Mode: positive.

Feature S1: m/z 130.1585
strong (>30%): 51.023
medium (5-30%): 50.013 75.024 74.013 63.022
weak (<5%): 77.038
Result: Ion formula C8H20N+; adduct and structure open. This scan alone may not settle the call. It comes off at 1.1 min.

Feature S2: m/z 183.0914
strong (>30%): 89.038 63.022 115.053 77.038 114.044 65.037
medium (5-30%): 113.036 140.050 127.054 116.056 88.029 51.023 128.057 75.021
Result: Tentatively Harman, Cc1nccc2c1[nH]c1ccccc12 (C12H10N2, [M+H]+). It comes off at 1.2 min.
Candidates for C12H10N2 [M+H]+, with the chance of each: Harman, Cc1nccc2c1[nH]c1ccccc12, p=0.53; Marinoquinoline A, Cc1nc2ccccc2c2cc[nH]c12, p=0.03; other, p=0.44

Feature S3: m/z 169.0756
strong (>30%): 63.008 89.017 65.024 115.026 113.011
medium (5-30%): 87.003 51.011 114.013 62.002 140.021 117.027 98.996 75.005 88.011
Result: Ion formula C11H9N2+; adduct and structure open. This scan alone may not settle the call. Some main peaks are unassigned, so the spectrum may be mixed. It comes off at 1.1 min.

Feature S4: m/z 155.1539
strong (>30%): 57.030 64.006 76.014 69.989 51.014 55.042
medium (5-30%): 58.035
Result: Ion formula C9H19N2+; adduct and structure open. This scan alone may not settle the call. Some main peaks are unassigned, so the spectrum may be mixed. It comes off at 1.0 min.

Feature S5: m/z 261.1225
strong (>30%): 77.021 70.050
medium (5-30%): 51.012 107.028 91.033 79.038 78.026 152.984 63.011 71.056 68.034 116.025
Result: Ion formula C14H17N2O3+; adduct and structure open. This scan alone may not settle the call. It comes off at 1.0 min.

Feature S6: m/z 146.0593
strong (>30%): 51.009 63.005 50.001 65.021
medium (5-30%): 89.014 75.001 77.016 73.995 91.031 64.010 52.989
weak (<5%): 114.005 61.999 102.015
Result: Ion formula probably C9H8NO+. Some main peaks are unassigned, so the spectrum may be mixed. It comes off at 1.1 min.

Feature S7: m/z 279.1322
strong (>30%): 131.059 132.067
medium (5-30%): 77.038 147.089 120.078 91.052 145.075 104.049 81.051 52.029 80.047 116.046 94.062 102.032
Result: [M+H]+ of C14H18N2O4, probably alpha-ribazole, Cc1cc2ncn(C3OC(CO)C(O)C3O)c2cc1C. It comes off at 1.0 min.
Candidates for C14H18N2O4 [M+H]+, with the chance of each: alpha-ribazole, Cc1cc2ncn(C3OC(CO)C(O)C3O)c2cc1C, p=0.75; 2-(5,6-dimethylbenzimidazol-1-yl)oxane-3,4,5-triol, Cc1cc2ncn(C3OCC(O)C(O)C3O)c2cc1C, p=0.04; other, p=0.21

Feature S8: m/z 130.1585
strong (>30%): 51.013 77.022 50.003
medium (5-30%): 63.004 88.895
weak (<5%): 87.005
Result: Ion formula probably C8H20N+. Some main peaks are unassigned, so the spectrum may be mixed. It comes off at 1.0 min.

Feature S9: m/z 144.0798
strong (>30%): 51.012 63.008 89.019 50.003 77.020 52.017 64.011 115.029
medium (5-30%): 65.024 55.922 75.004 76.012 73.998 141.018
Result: Ion formula C10H10N+; adduct and structure open. This scan alone may not settle the call. Some main peaks are unassigned, so the spectrum may be mixed. It comes off at 0.9 min.

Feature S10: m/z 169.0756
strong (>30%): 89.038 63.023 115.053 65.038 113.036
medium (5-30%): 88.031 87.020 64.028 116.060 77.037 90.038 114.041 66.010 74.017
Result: Tentatively Norharman, c1ccc2c(c1)[nH]c1cnccc12 (C11H8N2, [M+H]+). It comes off at 1.2 min.
Candidates for C11H8N2 [M+H]+, with the chance of each: Norharman, c1ccc2c(c1)[nH]c1cnccc12, p=0.52; C1=Cc2c[nH]c3cccc(c23)C=N1, p=0.04; other, p=0.44

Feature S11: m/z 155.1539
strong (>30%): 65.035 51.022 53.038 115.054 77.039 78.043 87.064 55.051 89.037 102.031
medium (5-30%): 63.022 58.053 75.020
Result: Ion formula C9H19N2+; adduct and structure open. This scan alone may not settle the call. Some main peaks are unassigned, so the spectrum may be mixed. It comes off at 1.0 min.

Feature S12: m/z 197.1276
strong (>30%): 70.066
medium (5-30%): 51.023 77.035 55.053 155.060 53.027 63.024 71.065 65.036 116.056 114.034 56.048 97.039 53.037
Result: Peaks explained: 70.066 C4H8N+, 51.023 C4H3+. C10H17N2O2+; most likely C10H16N2O2 as [M+H]+. No structure assigned. It comes off at 1.0 min.

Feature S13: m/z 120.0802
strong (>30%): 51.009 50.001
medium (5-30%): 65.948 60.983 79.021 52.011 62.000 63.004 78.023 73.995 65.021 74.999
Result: Ion formula C8H10N+; adduct and structure open. This scan alone may not settle the call. Some main peaks are unassigned, so the spectrum may be mixed. It comes off at 1.1 min.

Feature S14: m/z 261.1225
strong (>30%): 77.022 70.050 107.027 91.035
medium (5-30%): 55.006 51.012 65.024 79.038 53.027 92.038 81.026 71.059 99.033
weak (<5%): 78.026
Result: Ion formula C14H17N2O3+; adduct and structure open. This scan alone may not settle the call. It comes off at 1.0 min.

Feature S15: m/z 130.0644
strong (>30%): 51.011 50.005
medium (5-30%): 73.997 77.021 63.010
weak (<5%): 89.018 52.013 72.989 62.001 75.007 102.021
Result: [M+H]+ of C9H7N, probably Quinoline, c1ccc2ncccc2c1. It comes off at 0.9 min.
Candidates for C9H7N [M+H]+, with the chance of each: Quinoline, c1ccc2ncccc2c1, p=0.74; Isoquinoline, c1ccc2cnccc2c1, p=0.06; other, p=0.20

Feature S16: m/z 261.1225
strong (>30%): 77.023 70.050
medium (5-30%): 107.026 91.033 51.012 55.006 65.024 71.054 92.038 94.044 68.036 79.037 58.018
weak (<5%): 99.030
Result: Ion formula C14H17N2O3+; adduct and structure open. This scan alone may not settle the call. It comes off at 1.0 min.

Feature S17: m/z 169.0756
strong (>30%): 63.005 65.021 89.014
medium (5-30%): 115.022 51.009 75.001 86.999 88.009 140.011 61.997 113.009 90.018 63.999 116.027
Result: Ion formula C11H9N2+; adduct and structure open. This scan alone may not settle the call. Some main peaks are unassigned, so the spectrum may be mixed. It comes off at 1.1 min.

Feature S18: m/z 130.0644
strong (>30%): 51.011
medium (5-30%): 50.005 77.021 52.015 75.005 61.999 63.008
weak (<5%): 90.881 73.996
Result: C9H8N+; most likely C9H7N as [M+H]+. No structure assigned. This scan alone may not settle the call. It comes off at 0.9 min.
Candidates for C9H7N [M+H]+, with the chance of each: Quinoline, c1ccc2ncccc2c1, p=0.27; other, p=0.73

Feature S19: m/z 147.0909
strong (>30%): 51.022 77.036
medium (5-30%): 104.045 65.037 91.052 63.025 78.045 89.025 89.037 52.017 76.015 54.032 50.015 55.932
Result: Main product ions: 65.037 C5H5+, 51.022 C4H3+. [M+H]+ of C9H10N2, probably Dimethylbenzimidazole, Cc1cc2nc[nH]c2cc1C. It comes off at 1.0 min.
Candidates for C9H10N2 [M+H]+, with the chance of each: Dimethylbenzimidazole, Cc1cc2nc[nH]c2cc1C, p=0.70; other, p=0.30

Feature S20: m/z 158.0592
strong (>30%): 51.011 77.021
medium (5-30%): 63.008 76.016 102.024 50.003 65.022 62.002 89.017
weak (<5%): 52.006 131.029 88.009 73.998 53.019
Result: C10H8NO+; most likely C10H7NO as [M+H]+. No structure assigned. This scan alone may not settle the call. It comes off at 0.9 min.

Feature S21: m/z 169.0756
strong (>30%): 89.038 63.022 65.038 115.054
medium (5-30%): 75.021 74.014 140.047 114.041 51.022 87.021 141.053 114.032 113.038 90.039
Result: Tentatively Norharman, c1ccc2c(c1)[nH]c1cnccc12 (C11H8N2, [M+H]+). It comes off at 1.1 min.
Candidates for C11H8N2 [M+H]+, with the chance of each: Norharman, c1ccc2c(c1)[nH]c1cnccc12, p=0.52; C1=Cc2c[nH]c3cccc(c23)C=N1, p=0.04; other, p=0.44

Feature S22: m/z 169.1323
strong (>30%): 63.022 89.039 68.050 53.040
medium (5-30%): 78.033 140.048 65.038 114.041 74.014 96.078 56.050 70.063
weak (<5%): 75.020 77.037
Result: Peaks explained: 89.039 C7H5+, 68.050 C4H6N+, 63.022 C5H3+. Ion formula probably C9H17N2O+. It comes off at 1.1 min.

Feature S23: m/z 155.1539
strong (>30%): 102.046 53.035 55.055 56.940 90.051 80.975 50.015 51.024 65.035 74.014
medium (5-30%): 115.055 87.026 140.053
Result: Ion formula C9H19N2+; adduct and structure open. This scan alone may not settle the call. Some main peaks are unassigned, so the spectrum may be mixed. It comes off at 1.0 min.

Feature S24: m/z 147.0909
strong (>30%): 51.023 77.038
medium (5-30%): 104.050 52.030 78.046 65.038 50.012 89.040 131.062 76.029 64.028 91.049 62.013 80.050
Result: [M+H]+ of C9H10N2, probably Dimethylbenzimidazole, Cc1cc2nc[nH]c2cc1C. It comes off at 1.0 min.
Candidates for C9H10N2 [M+H]+, with the chance of each: Dimethylbenzimidazole, Cc1cc2nc[nH]c2cc1C, p=0.71; other, p=0.29

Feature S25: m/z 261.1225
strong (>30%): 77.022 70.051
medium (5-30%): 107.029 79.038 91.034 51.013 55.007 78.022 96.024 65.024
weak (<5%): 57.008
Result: Likely cyclo(tyrosyl-prolyl), O=C1NC(Cc2ccc(O)cc2)C(=O)N2CCCC12 or a close isomer (C14H16N2O3, [M+H]+). Likely class: Carboxylic acids and derivatives. This scan alone may not settle the call. It comes off at 1.0 min.
Candidates for C14H16N2O3 [M+H]+, with the chance of each: cyclo(tyrosyl-prolyl), O=C1NC(Cc2ccc(O)cc2)C(=O)N2CCCC12, p=0.86; other, p=0.14

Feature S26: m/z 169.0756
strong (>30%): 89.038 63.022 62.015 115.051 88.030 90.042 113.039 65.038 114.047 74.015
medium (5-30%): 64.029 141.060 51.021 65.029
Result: Tentatively Norharman, c1ccc2c(c1)[nH]c1cnccc12 (C11H8N2, [M+H]+). It comes off at 1.2 min.
Candidates for C11H8N2 [M+H]+, with the chance of each: Norharman, c1ccc2c(c1)[nH]c1cnccc12, p=0.52; C1=Cc2c[nH]c3cccc(c23)C=N1, p=0.04; other, p=0.44

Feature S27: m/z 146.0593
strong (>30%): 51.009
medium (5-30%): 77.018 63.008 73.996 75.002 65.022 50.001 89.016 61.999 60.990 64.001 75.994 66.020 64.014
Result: Ion formula probably C9H8NO+. Some main peaks are unassigned, so the spectrum may be mixed. It comes off at 1.1 min.

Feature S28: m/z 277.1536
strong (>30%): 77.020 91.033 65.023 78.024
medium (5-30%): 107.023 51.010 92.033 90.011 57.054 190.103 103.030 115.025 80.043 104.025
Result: Ion formula C15H21N2O3+; adduct and structure open. This scan alone may not settle the call. Some main peaks are unassigned, so the spectrum may be mixed. It comes off at 1.1 min.

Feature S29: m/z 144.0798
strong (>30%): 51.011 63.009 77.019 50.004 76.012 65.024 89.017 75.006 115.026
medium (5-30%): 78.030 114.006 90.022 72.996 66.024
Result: Ion formula C10H10N+; adduct and structure open. This scan alone may not settle the call. Some main peaks are unassigned, so the spectrum may be mixed. It comes off at 0.9 min.

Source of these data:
Organism: Antarctic bacteria
Acquired on: Agilent QTOF
Study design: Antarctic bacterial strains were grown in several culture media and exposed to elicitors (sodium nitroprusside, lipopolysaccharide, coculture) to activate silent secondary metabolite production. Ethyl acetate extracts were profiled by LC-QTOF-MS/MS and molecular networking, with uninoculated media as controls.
Medium: IMA
Dataset: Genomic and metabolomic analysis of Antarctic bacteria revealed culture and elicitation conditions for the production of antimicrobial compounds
